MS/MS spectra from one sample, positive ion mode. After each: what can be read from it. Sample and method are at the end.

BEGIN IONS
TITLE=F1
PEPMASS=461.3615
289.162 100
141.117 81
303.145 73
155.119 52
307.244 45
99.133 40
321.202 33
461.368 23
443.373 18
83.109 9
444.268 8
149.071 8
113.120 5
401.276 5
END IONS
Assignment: Best ion formula, uncertain: C29H49O4+. This scan alone may not settle the call. Much of the strong signal is not assigned to this ion. Observed at 16.4 min.

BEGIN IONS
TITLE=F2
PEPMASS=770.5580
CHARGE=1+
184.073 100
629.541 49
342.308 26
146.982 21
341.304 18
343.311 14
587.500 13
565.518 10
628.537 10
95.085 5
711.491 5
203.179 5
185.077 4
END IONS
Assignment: Precursor loses C2H8NO4P to 629.541. By mass alone: 95.085 C7H11+. Formula: undetermined. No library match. Observed at 21.2 min.

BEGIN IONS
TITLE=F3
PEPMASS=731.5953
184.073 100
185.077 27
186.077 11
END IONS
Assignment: A weak lead: SM 36:2;O2, C41H81N2O6P, [M+H]+. What was isolated is the M+2 isotope of that ion. (p = 0.55). Observed at 18.7 min.

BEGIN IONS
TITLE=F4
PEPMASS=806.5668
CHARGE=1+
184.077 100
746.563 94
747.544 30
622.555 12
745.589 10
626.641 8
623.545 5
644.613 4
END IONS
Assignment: Best ion formula, uncertain: C46H81NO8P+. This scan alone may not settle the call. Observed at 18.1 min.

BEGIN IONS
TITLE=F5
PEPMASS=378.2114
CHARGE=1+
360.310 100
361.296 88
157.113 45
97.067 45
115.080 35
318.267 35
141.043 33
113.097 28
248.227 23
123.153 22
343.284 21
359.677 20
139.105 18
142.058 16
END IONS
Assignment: Best ion formula, uncertain: C17H32NO8+. This scan alone may not settle the call. Observed at 16.4 min.

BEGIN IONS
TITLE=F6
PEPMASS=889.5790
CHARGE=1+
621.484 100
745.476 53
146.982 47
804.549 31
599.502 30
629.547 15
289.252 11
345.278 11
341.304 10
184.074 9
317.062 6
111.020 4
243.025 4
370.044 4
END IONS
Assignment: A weak lead: PI 38:3, C47H85O13P, [M+H]+. This scan alone may not settle the call. (p = 0.70). Observed at 17.9 min.
Peak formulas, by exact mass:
- m/z 111.020 C2H8O3P+
- m/z 243.025 C6H12O8P+
- m/z 289.252 C20H33O+
- m/z 317.062 C9H18O10P+
- m/z 341.304 C21H41O3+
- m/z 345.278 C23H37O2+
- m/z 599.502 C39H67O4+
- m/z 621.484 C34H70O7P+
- m/z 629.547 C41H73O4+
- m/z 804.549 C43H81O11P+•

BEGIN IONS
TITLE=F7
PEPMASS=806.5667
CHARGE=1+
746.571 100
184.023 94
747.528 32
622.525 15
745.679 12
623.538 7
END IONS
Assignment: Best ion formula, uncertain: C46H81NO8P+. Observed at 18.0 min.

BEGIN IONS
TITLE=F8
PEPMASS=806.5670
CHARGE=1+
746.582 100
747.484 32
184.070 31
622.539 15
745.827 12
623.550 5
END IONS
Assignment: Ion C46H81NO8P+, likely [M+H]+ of C46H80NO8P; structure open. This scan alone may not settle the call. (p = 0.76). Observed at 17.6 min.
Peak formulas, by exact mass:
- m/z 622.539 C38H72NO5+
- m/z 623.550 C39H76O3P+

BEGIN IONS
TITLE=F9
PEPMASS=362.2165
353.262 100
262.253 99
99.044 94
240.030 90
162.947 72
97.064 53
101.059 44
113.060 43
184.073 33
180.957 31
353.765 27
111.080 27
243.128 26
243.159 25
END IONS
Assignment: By mass alone: 113.060 C6H9O2+, 111.080 C7H11O+, 101.059 C5H9O2+, 99.044 C5H7O2+, 97.064 C6H9O+. Formula: undetermined. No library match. Observed at 16.4 min.

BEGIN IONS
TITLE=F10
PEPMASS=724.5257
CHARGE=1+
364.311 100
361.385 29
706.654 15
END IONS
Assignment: Best ion formula, uncertain: C41H75NO7P+. This scan alone may not settle the call. (p = 0.79). Observed at 20.2 min.

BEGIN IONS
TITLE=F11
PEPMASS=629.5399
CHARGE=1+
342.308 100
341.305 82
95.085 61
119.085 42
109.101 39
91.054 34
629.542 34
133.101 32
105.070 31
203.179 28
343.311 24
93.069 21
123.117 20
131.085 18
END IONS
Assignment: Best ion formula, uncertain: C41H71O4+. What was isolated is the M+2 isotope of that ion. (p = 0.83). Observed at 17.1 min.

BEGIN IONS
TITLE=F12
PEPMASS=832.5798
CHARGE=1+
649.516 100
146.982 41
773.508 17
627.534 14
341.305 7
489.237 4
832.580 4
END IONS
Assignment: A weak lead: PC 38:4, C46H84NO8P, [M+Na]+. (p = 0.50). Observed at 20.9 min.
Peak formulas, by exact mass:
- m/z 146.982 C2H5NaO4P+
- m/z 341.305 C21H41O3+
- m/z 489.237 C25H39NaO6P+
- m/z 627.534 C41H71O4+
- m/z 773.508 C43H75NaO8P+ loss of C3H9N
- m/z 832.580 precursor

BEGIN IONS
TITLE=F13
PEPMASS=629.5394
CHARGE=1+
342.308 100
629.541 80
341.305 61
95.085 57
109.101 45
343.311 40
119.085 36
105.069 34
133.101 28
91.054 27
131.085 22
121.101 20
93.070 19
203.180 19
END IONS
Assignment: Best ion formula, uncertain: C41H71O4+. What was isolated is the M+2 isotope of that ion. (p = 0.83). Observed at 17.2 min.

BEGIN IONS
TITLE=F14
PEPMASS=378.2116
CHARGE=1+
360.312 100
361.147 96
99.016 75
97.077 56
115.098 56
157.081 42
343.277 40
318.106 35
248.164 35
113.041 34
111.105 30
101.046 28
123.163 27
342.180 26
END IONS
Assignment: Best ion formula, uncertain: C17H32NO8+. This scan alone may not settle the call. Observed at 17.6 min.

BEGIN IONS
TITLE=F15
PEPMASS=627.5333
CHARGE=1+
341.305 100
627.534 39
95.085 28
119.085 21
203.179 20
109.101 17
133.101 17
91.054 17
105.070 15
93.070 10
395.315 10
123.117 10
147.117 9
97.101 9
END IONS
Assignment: Best ion formula, uncertain: C41H71O4+. Observed at 17.0 min.
Peak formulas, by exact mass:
- m/z 91.054 C7H7+
- m/z 93.070 C7H9+
- m/z 95.085 C7H11+
- m/z 97.101 C7H13+
- m/z 105.070 C8H9+
- m/z 109.101 C8H13+
- m/z 119.085 C9H11+
- m/z 123.117 C9H15+
- m/z 133.101 C10H13+
- m/z 147.117 C11H15+
- m/z 203.179 C15H23+
- m/z 341.305 C21H41O3+
- m/z 395.315 C24H43O4+
- m/z 627.534 precursor

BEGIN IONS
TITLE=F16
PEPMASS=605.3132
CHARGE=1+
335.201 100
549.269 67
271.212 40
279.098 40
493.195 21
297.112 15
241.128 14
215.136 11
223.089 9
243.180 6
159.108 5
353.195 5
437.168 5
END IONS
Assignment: Ion formula C33H51O6P2+; adduct and structure open. This scan alone may not settle the call. Observed at 20.4 min.

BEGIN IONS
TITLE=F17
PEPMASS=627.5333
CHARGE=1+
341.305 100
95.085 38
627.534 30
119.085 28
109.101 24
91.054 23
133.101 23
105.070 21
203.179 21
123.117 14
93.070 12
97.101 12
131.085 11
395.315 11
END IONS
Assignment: Best ion formula, uncertain: C41H71O4+. Observed at 17.3 min.
Peak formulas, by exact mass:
- m/z 91.054 C7H7+
- m/z 93.070 C7H9+
- m/z 95.085 C7H11+
- m/z 97.101 C7H13+
- m/z 105.070 C8H9+
- m/z 109.101 C8H13+
- m/z 119.085 C9H11+
- m/z 123.117 C9H15+
- m/z 131.085 C10H11+
- m/z 133.101 C10H13+
- m/z 203.179 C15H23+
- m/z 341.305 C21H41O3+
- m/z 395.315 C24H43O4+
- m/z 627.534 precursor

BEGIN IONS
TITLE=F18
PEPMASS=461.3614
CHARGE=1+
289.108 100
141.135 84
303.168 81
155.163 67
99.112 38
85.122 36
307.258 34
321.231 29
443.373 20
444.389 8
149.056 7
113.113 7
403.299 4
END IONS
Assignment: Best ion formula, uncertain: C29H49O4+. This scan alone may not settle the call. Much of the strong signal is not assigned to this ion. Observed at 16.6 min.

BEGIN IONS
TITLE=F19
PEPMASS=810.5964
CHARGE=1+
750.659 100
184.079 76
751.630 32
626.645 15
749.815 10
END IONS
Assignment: Best ion formula, uncertain: C46H85NO8P+. Much of the strong signal is not assigned to this ion. Observed at 20.9 min.

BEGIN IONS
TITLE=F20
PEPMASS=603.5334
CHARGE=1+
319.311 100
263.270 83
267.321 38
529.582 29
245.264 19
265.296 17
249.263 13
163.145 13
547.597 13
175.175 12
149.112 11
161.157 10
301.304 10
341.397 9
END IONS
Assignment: Ion formula C39H71O4+; adduct and structure open. This scan alone may not settle the call. Observed at 17.2 min.

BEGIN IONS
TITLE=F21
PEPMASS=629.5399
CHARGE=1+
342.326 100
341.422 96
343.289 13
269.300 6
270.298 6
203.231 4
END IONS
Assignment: Best ion formula, uncertain: C41H71O4+. What was isolated is the M+2 isotope of that ion. Observed at 17.1 min.

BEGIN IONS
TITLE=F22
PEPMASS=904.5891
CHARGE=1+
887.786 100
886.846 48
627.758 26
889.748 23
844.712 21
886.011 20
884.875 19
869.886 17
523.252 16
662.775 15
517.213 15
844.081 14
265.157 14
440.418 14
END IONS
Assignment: Best ion formula, uncertain: C47H87NO13P+. Much of the strong signal is not assigned to this ion. Observed at 17.0 min.

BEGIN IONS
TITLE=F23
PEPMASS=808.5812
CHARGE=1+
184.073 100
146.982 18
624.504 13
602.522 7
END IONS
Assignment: A weak lead: PC 38:5, C46H82NO8P, [M+H]+. (p = 0.56). Observed at 19.3 min.
Peak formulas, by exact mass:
- m/z 184.073 C5H15NO4P+

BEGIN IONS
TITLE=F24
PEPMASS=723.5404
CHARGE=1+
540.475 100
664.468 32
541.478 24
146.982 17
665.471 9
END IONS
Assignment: A weak lead: SM 34:2;O2, C39H77N2O6P, [M+Na]+. (p = 0.53). Observed at 16.3 min.
Peak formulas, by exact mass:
- m/z 146.982 C2H5NaO4P+
- m/z 664.468 C36H68NNaO6P+ loss of C3H9N

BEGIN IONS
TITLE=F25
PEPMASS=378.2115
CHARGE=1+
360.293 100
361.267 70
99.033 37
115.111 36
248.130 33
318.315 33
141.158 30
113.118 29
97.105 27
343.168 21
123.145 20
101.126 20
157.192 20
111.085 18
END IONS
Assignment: Best ion formula, uncertain: C17H32NO8+. This scan alone may not settle the call. Observed at 17.9 min.

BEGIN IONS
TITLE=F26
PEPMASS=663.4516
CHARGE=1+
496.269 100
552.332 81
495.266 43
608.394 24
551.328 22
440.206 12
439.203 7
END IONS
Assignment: Likely Tris(2,4-di-tert-butylphenyl)phosphate, CC(C)(C)c1ccc(OP(=O)(Oc2ccc(C(C)(C)C)cc2C(C)(C)C)Oc2ccc(C(C)(C)C)cc2C(C)(C)C)c(C(C)(C)C)c1 (C42H63O4P, [M+H]+). Observed at 21.2 min.

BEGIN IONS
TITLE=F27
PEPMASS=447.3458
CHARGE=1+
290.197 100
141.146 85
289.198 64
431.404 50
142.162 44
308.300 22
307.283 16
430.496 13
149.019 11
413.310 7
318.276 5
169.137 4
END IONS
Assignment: Best ion formula, uncertain: C28H47O4+. Much of the strong signal is not assigned to this ion. Observed at 16.3 min.

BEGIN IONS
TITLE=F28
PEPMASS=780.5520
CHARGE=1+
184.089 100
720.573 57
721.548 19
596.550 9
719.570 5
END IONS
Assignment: Likely the lipid PC 36:5 (C44H78NO8P, [M+H]+). (p = 0.82). Observed at 17.3 min.

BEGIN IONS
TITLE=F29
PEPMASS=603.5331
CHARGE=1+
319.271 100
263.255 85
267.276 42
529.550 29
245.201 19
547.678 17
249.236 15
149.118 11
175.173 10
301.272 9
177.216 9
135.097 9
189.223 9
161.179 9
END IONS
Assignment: Best ion formula, uncertain: C39H71O4+. This scan alone may not settle the call. Observed at 17.4 min.

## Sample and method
Source: Homo sapiens
Acquired on: LTQ Velos ETD
Material: blood plasma
Method: LC-MS/MS lipidomics positive mode
Clinical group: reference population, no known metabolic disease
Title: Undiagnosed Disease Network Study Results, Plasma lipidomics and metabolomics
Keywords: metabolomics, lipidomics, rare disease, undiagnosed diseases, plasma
